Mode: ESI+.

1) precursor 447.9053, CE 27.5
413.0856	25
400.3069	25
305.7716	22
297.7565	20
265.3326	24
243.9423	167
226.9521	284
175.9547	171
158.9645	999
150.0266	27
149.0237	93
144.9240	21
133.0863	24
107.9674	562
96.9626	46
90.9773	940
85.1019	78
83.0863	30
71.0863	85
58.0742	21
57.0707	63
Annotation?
Likely inorganic or metal-containing ion. Estimated probability 0.80. Retention time: 1118 s.

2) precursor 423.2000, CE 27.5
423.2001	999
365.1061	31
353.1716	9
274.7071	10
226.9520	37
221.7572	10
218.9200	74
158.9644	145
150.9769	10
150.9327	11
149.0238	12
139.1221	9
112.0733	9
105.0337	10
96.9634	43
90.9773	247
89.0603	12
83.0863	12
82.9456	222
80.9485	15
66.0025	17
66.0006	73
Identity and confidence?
Composition C20H32NaO8+; not identified further. Another ion of the same compound would help confirm this. Retention time: 1118 s.

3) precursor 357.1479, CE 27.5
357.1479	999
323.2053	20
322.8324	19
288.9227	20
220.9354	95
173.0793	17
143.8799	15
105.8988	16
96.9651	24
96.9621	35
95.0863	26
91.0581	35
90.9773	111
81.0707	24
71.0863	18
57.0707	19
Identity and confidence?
Composition C24H21O3+; not identified further. Possibly formed in the source. Retention time: 1118 s.

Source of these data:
Source: Homo sapiens
MS platform: Thermo Q Exactive Orbitrap
Material: adipose tissue
Clinical group: healthy
Extract: acetonitrile phase (polar lipids)
This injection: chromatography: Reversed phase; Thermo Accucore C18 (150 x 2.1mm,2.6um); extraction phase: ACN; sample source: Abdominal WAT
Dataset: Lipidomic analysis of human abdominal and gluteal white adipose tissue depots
